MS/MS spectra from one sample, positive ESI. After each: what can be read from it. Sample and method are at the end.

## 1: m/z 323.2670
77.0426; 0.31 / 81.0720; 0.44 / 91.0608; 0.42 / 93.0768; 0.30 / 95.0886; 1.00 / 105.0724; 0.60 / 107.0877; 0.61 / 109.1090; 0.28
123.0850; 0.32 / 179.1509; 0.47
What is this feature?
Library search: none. Formula: undetermined. It comes off at 594 s.

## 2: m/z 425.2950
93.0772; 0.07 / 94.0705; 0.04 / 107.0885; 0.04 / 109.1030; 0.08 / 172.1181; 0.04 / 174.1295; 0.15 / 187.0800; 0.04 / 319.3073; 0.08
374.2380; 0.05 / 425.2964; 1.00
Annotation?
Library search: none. Formula: undetermined. Small ions: 174.1295 C12H16N+. It comes off at 595 s.

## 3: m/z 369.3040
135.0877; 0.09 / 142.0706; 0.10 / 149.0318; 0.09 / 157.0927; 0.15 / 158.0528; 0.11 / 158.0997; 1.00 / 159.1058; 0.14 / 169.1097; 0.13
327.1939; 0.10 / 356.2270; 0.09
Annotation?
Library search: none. Formula: undetermined. It comes off at 604 s.

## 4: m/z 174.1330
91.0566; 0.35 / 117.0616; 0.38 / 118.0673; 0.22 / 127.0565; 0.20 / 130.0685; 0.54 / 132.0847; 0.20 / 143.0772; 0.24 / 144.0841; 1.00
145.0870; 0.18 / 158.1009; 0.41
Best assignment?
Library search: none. Formula: undetermined. Losses from the precursor: C3H6 to 132.0847. It comes off at 634 s.

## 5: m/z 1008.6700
86.0985; 0.37 / 199.1840; 0.55 / 201.1269; 0.39 C12H15N3+• / 227.1806; 1.00 C17H23+ / 328.1935; 0.85 C20H26NO3+ / 338.2374; 0.90 / 356.2484; 0.96 / 441.2781; 0.61
469.3347; 0.65 / 671.4429; 0.39
Annotation?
Tentatively Digyalipopeptide A, CC(C)CCCCCCCCCC1CC(=O)NC(CCC(=O)O)C(=O)NC(C(C)C)C(=O)NC(CC(=O)O)C(=O)NC(CC(C)C)C(=O)NC(C(C)C)C(=O)NC(CC(C)C)C(=O)NC(C(C)C)C(=O)O1 or a related isomer (C51H89N7O13, [M+H]+). This ion alone may not settle the call. It comes off at 638 s.

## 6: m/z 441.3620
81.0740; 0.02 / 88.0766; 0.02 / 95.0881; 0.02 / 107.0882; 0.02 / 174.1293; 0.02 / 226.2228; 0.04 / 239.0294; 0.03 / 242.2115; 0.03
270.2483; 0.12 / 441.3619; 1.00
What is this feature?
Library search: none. Formula: undetermined. Small ions: 174.1293 C12H16N+, 88.0766 C4H10NO+. It comes off at 723 s.

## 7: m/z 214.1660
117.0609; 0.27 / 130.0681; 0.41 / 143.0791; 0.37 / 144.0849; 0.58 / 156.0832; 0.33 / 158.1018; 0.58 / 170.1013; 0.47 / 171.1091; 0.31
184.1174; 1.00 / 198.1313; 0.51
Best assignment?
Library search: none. Formula: undetermined. Losses from the precursor: C4H8 to 158.1018. It comes off at 735 s.

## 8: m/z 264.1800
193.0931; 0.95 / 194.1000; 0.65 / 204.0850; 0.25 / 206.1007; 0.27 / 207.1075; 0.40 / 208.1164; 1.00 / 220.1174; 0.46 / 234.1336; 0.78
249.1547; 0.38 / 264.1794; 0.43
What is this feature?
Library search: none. Formula candidates: C16H26NS+ (41% of fragment height). Losses from the precursor: C4H8 to 208.1164. It comes off at 739 s.

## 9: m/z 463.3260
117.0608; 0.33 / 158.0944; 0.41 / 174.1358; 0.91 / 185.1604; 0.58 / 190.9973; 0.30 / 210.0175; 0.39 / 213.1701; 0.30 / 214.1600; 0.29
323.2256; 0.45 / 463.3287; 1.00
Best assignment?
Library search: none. Formula: undetermined. Small ions: 174.1358 C6H16N5O+. It comes off at 749 s.

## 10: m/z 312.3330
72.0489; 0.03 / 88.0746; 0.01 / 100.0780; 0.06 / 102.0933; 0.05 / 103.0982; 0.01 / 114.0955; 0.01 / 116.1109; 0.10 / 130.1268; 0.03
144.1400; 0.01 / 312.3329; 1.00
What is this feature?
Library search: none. Formula: undetermined. It comes off at 799 s.

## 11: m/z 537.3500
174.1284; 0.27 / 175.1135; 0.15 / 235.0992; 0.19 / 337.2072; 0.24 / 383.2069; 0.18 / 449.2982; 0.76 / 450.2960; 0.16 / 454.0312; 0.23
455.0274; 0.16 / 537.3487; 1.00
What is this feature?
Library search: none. Formula: undetermined. Small ions: 174.1284 C12H16N+. It comes off at 801 s.

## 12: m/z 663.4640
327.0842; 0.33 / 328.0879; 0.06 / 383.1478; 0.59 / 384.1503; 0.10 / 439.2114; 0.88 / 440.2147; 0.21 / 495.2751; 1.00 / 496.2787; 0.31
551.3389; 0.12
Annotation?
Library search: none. Formula candidates: C35H68O9P+ (69% of fragment height). Top candidate: [M+H]+ of C35H67O9P. If C35H68O9P+: assigned ions: 551.3389 C27H52O9P+, 495.2751 C23H44O9P+, 439.2114 C19H36O9P+, 383.1478 C15H28O9P+. It comes off at 839 s.

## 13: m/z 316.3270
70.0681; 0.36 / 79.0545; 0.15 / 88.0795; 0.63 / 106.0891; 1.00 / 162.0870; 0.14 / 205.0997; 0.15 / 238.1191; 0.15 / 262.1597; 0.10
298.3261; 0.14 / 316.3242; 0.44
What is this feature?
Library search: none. Formula: undetermined. Small ions: 79.0545 C6H7+. It comes off at 851 s.

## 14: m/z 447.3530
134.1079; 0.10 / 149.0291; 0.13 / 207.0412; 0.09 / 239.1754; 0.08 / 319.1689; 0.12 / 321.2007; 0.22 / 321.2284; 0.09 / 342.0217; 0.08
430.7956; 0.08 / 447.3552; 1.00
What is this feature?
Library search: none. Formula: undetermined. It comes off at 876 s.

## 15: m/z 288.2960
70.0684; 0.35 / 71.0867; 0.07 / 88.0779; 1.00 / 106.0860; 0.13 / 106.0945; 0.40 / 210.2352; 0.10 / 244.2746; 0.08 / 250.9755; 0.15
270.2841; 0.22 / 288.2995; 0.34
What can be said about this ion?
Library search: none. Formula: undetermined. Losses from the precursor: H2O to 270.2841. Small ions: 71.0867 C5H11+. It comes off at 901 s.

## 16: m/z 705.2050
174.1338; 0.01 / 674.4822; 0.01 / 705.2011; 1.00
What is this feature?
Tentative composition C31H38NaO17+. This scan alone may not settle the call. It comes off at 976 s.

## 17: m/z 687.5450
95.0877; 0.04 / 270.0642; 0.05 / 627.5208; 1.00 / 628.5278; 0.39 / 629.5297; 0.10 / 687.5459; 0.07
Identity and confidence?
Likely inorganic or metal-containing ion. It comes off at 1006 s.

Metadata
Organism: Bacillus velezensis
Mass spectrometer: Xevo G2 Q-Tof
Preparation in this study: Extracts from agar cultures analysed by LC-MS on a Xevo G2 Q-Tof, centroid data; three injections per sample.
Treatment: monoculture (no co-culture partner)
Medium: PDA
Project: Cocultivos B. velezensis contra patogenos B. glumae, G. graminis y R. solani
